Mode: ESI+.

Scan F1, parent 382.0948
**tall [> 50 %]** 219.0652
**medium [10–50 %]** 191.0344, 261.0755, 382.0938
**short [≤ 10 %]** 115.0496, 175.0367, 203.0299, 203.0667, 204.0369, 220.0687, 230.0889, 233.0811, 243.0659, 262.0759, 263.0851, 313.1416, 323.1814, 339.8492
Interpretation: Ion formula probably C17H20NO7S+. Confidence 0.78. Retention time: 2.0 min.
Assigned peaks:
- 191.0344: C10H7O4+
- 219.0652: C12H11O4+
- 261.0755: C14H13O5+
- 382.0938: precursor

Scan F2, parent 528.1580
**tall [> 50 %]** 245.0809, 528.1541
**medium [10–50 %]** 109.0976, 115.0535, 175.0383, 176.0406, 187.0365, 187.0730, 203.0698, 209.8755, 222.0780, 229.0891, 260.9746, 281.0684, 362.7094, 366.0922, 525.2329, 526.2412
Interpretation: Ion formula probably C23H30NO11S+. This scan alone may not settle the call. Confidence 0.58. Retention time: 2.3 min.
Chance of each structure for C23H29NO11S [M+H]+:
- CC1(C)Oc2ccc3ccc(=O)oc3c2C(SCC(N)C(=O)O)C1OC1OC(CO)C(O)C(O)C1O (in silico) 0.11
- something else 0.89
Assigned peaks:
- 115.0535: C9H7+
- 175.0383: C10H7O3+
- 203.0698: C12H11O3+
- 222.0780: C8H16NO4S+
- 229.0891: C11H17O3S+
- 245.0809: C14H13O4+
- 281.0684: C10H17O7S+
- 528.1541: precursor

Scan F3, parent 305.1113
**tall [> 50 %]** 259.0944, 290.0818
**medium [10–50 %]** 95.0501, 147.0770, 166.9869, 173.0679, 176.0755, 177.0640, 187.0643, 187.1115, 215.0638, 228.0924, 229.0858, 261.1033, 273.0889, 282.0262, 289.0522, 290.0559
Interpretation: Precursor loses C5H8O4 to 173.0679. Fragments with one fitting formula: 95.0501 C6H7O+. No formula scored well. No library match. Retention time: 2.7 min.

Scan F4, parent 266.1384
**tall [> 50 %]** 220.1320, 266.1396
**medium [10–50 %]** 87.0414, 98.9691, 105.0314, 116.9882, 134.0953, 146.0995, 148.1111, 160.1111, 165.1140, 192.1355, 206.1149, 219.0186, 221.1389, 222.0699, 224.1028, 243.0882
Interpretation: Ion formula C14H20NO4+; adduct and structure open. Retention time: 3.0 min.

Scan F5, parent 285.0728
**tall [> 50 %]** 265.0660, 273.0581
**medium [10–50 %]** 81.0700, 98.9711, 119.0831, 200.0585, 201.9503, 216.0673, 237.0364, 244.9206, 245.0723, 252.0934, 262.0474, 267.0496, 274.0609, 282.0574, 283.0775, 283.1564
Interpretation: Precursor loses HF to 265.0660. Fragments with one fitting formula: 81.0700 C6H9+. No formula scored well. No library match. Retention time: 4.6 min.

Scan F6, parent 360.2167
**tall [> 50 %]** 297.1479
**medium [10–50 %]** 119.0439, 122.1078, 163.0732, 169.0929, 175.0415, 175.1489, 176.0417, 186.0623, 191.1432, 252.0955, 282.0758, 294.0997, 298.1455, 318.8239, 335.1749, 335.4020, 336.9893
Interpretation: Ion formula probably C21H30NO4+. Much of the strong signal is not assigned to this ion. Retention time: 4.8 min.

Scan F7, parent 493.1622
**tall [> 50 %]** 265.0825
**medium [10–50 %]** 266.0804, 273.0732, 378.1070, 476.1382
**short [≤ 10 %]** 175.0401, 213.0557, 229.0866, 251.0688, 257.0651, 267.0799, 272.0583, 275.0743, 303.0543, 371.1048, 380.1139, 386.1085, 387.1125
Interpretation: Precursor loses NH3 to 476.1382. Formula candidates: C23H29N2O8S+ 0.16. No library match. Retention time: 5.4 min.

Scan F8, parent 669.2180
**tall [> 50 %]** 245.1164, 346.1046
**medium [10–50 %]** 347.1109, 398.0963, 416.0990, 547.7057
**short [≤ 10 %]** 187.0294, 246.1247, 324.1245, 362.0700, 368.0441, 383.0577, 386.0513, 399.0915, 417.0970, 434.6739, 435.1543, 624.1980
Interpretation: Ion formula probably C38H34N2NaO8+. This scan alone may not settle the call. Confidence 0.78. Retention time: 6.7 min.
Assigned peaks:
- 246.1247: C16H17NNa+
- 324.1245: C19H18NO4+
- 624.1980: C37H31NNaO7+ (loss of CH3NO)

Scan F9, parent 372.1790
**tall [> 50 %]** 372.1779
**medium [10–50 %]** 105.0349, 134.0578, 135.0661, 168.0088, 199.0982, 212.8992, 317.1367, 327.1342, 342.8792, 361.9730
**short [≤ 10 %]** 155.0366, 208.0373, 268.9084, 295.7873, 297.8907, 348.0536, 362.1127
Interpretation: Ion formula probably C21H26NO5+. This scan alone may not settle the call. Retention time: 6.9 min.

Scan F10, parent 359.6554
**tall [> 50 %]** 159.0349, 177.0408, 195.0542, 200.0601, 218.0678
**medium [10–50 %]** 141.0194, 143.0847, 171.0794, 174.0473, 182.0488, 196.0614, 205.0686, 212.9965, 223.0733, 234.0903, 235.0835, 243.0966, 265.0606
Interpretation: No formula scored well. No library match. Retention time: 7.0 min.

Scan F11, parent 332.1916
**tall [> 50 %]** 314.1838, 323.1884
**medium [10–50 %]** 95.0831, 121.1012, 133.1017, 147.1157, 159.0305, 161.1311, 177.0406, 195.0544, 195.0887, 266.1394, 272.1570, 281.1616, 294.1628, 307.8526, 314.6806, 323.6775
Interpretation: Fragments with one fitting formula: 133.1017 C10H13+, 121.1012 C9H13+. No formula scored well. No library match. Retention time: 7.4 min.

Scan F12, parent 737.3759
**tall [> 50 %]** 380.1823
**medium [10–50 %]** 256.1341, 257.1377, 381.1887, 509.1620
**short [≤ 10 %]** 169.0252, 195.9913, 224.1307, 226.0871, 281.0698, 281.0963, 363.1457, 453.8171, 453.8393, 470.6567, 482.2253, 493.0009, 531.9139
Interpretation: Ion C42H54N2NaO8+, likely [2M+Na]+ of C21H27NO4; structure open. Class: Quinolines and derivatives. This ion alone may not settle the call. Confidence 0.85. Retention time: 7.5 min.
Assigned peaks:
- 226.0871: C14H12NO2+
- 256.1341: C16H18NO2+

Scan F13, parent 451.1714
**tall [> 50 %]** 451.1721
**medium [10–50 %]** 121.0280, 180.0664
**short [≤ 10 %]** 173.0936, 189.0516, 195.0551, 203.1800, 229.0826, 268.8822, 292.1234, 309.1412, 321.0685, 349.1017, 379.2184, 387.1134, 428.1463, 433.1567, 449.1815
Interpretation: No formula scored well. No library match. Retention time: 7.9 min.

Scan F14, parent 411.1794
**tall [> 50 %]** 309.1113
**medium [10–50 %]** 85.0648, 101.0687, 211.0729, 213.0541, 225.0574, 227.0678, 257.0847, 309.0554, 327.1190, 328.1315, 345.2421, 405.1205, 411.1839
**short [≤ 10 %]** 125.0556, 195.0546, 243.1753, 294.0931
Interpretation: Ion formula probably C24H27O6+. Much of the strong signal is not assigned to this ion. Retention time: 8.0 min.

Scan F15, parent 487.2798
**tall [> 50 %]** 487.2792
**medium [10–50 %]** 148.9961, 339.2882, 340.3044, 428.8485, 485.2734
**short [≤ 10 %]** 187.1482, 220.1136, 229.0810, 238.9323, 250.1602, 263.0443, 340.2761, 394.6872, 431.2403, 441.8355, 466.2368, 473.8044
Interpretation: Ion formula probably C23H45NaO7P+. This ion alone may not settle the call. Retention time: 9.0 min.

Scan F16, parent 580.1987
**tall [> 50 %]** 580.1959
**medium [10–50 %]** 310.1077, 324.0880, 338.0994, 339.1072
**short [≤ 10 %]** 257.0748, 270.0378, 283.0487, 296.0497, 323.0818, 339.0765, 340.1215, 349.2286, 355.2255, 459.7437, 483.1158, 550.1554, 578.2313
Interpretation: Formula candidates: C22H34N3O15+ 0.12. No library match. Retention time: 9.1 min.

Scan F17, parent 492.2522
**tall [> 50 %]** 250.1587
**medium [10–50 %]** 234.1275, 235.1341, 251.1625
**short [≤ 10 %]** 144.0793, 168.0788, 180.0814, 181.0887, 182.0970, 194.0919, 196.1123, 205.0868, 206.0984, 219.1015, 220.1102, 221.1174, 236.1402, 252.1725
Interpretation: Formula candidates: C33H34NO3+ 0.28. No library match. Retention time: 9.1 min.

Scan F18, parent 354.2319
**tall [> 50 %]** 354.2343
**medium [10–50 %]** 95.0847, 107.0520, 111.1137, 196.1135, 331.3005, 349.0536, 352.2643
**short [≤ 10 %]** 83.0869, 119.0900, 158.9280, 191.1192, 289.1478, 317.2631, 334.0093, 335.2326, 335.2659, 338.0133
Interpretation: Fragments with one fitting formula: 83.0869 C6H11+. No formula scored well. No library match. Retention time: 9.8 min.

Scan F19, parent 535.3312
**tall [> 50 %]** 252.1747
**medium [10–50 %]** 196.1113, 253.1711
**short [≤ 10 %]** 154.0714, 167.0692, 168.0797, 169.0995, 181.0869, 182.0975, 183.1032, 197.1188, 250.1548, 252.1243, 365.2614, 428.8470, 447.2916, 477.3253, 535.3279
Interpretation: Ion formula probably C28H47N4O4S+. Confidence 0.58. Retention time: 10.0 min.
Assigned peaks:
- 181.0869: C10H13O3+
- 182.0975: C13H12N+
- 250.1548: C13H20N3O2+
- 477.3253: C26H45N4O2S+ (loss of C2H2O2)
- 535.3279: precursor

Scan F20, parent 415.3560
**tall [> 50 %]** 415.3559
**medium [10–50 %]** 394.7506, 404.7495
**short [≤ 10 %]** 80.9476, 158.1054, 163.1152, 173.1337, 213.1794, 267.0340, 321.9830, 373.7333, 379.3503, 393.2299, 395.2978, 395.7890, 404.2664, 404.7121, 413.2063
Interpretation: Ion formula probably C28H47O2+. This scan alone may not settle the call. Retention time: 11.3 min.

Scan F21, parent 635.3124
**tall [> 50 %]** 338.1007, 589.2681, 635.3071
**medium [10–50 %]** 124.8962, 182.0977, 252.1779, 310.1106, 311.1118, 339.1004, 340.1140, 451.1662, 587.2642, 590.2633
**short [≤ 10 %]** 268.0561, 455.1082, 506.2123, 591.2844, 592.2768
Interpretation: Precursor loses C2H6O to 589.2681. No formula scored well. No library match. Retention time: 11.3 min.

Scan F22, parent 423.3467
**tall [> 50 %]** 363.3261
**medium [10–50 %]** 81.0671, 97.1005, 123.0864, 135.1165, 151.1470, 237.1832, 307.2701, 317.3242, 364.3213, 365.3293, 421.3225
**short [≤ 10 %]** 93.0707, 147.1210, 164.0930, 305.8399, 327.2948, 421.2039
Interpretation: Precursor loses C2H4O2 to 363.3261. Fragments with one fitting formula: 97.1005 C7H13+, 93.0707 C7H9+. No formula scored well. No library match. Retention time: 11.4 min.

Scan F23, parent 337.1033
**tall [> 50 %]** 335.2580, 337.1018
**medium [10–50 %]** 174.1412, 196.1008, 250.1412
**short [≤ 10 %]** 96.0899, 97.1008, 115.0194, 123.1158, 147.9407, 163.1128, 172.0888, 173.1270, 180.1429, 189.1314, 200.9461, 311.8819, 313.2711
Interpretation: Ion formula probably C18H18NaO5+. This scan alone may not settle the call. Retention time: 12.1 min.

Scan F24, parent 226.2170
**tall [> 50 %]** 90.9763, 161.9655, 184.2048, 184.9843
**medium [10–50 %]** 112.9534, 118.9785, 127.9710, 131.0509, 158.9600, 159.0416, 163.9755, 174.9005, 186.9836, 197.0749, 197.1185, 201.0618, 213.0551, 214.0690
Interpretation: Ion formula probably C14H28NO+. Much of the strong signal is not assigned to this ion. Retention time: 12.6 min.

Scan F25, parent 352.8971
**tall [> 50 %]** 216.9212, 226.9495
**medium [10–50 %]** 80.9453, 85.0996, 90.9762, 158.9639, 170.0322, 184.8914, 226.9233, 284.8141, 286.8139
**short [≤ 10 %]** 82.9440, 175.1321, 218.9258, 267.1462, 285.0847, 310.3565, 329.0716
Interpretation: Reads as inorganic or metal-containing ion. This scan alone may not settle the call. Confidence 0.78. Retention time: 14.0 min.

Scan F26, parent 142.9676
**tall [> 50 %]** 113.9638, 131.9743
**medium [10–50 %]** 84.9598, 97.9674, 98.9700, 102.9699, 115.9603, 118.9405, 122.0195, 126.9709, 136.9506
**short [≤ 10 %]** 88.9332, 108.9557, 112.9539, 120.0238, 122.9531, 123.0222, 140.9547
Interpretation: Reads as inorganic or metal-containing ion. Confidence 0.80. Retention time: 15.0 min.

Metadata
Organism or sample type: Citrus sinensis
Acquired on: maXis 4G
Preparation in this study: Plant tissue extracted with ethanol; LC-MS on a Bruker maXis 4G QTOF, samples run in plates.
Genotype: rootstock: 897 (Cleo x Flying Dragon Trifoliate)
Strain: Ruby Red
Hlb disease rating: 4.5
Material: Roots
Health: Sick
Title: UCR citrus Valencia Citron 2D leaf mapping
